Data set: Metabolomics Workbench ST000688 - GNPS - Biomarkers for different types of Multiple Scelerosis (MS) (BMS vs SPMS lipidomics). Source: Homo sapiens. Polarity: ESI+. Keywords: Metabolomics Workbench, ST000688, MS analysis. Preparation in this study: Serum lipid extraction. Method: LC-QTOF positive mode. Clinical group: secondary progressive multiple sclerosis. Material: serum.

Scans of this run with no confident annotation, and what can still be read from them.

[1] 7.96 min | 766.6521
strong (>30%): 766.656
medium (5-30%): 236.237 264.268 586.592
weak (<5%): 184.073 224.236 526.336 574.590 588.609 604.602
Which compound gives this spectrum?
Neutral losses: C6H10O5 to 604.602, C6H12O6 to 586.592.

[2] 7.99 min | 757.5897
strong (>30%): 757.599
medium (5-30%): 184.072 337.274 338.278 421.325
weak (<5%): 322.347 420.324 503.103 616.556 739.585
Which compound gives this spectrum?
Best ion formula, uncertain: C43H83NO7P+. What was isolated is the M+1 isotope of that ion.

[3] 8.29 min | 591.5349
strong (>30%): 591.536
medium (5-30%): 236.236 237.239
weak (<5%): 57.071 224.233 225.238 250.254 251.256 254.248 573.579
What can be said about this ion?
By mass alone: 57.071 C4H9+.

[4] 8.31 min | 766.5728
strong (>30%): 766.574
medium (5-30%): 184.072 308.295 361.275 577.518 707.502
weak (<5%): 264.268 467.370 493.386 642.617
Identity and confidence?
Best ion formula, uncertain: C44H81NO7P+.
Peak formulas, by exact mass: 184.072 C5H15NO4P+; 264.268 C18H34N+; 308.295 C20H38NO+; 361.275 C23H37O3+; 577.518 C37H69O4+; 642.617 C43H80NO2+; 707.502 C41H72O7P+; 766.574 C44H81NO7P+ (precursor)

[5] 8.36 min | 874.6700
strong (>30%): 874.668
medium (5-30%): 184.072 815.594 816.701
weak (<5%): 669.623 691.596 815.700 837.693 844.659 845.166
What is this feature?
Best ion formula, uncertain: C50H94NNaO7P+.
Peak formulas, by exact mass: 669.623 C45H81O3+; 815.594 C47H85NaO7P+; 844.659 C49H92NNaO6P+; 874.668 C50H94NNaO7P+ (precursor)

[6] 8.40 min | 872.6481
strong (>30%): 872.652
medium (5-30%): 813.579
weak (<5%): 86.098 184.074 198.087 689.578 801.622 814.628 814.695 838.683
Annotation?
Neutral losses: C3H9N to 813.579. By mass alone: 86.098 C5H12N+.

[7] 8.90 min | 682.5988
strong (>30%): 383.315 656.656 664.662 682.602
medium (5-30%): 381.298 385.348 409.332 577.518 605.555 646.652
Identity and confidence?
Composition C41H80NO6+; not identified further.

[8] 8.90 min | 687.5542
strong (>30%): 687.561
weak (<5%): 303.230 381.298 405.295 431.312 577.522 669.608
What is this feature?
Composition C41H76NaO6+; not identified further. Class: Glycerolipids. Another ion of the same compound would help confirm this.
Peak formulas, by exact mass: 405.295 C23H42NaO4+; 431.312 C25H44NaO4+; 687.561 C41H76NaO6+ (precursor)

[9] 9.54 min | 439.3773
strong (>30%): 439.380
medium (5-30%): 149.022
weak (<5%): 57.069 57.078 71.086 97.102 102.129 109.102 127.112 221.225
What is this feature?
By mass alone: 109.102 C8H13+, 102.129 C6H16N+, 97.102 C7H13+, 71.086 C5H11+, 57.069 C4H9+.

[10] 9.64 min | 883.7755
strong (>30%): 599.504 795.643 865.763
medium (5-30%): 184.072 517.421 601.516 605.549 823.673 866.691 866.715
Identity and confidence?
Best ion formula, uncertain: C57H103O6+.
Peak formulas, by exact mass: 517.421 C33H57O4+; 599.504 C39H67O4+; 601.516 C39H69O4+; 605.549 C39H73O4+; 865.763 C57H101O5+

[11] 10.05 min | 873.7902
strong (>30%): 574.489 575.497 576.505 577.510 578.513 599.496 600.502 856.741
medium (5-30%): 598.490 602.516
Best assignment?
Best ion formula, uncertain: C56H105O6+. Another ion of the same compound would help confirm this.

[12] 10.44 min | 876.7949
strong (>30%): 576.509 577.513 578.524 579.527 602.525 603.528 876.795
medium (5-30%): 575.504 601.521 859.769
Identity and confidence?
Best ion formula, uncertain: C55H106NO6+. This scan alone may not settle the call.
Peak formulas, by exact mass: 575.504 C37H67O4+; 859.769 C55H103O6+; 876.795 C55H106NO6+ (precursor)

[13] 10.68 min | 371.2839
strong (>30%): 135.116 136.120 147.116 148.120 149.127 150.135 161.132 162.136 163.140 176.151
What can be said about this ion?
No confident match or formula.

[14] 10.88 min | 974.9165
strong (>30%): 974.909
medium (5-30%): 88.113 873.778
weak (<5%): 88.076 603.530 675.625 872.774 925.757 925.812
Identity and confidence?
Best ion formula, uncertain: C62H120NO6+.
Peak formulas, by exact mass: 603.530 C39H71O4+; 675.625 C44H83O4+; 974.909 C62H120NO6+ (precursor)

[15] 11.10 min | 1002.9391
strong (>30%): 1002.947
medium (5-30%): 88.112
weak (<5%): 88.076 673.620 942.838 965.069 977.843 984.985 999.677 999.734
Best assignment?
By mass alone: 88.112 C5H14N+, 88.076 C4H10NO+.

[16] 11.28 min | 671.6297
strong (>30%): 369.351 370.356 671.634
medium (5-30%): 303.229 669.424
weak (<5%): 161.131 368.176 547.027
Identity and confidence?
Candidate ion formulas, none certain: C40H83N2O5+ 0.70.

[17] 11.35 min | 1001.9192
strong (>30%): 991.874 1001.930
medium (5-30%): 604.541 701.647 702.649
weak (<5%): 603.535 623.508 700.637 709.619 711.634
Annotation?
Composition C63H121N2O6+; not identified further. Another ion of the same compound would help confirm this.

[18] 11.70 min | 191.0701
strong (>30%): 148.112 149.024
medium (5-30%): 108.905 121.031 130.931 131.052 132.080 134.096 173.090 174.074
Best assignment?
Neutral losses: C3H6 to 149.024.

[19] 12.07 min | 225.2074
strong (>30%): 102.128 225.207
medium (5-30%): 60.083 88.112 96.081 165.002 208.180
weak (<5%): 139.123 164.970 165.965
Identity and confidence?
Best ion formula, uncertain: C12H25N4+. This spectrum alone may not be enough to confirm it.
Peak formulas, by exact mass: 88.112 C5H14N+; 96.081 C6H10N+; 102.128 C6H16N+; 139.123 C8H15N2+; 208.180 C12H22N3+; 225.207 C12H25N4+ (precursor)
Candidates for C12H24N4 [M+H]+, with the chance of each: CC1CC2NC(C)NC3NC(C)CC(N1)C23: 0.10; 5,12-dimethyl-1,4,8,11-tetrazacyclotetradeca-4,11-diene, CC1=NCCNCCC(C)=NCCNCC1: 0.08; CC1CC2NC(C)CC3NC(C)CC(N1)N32: 0.03; other: 0.79
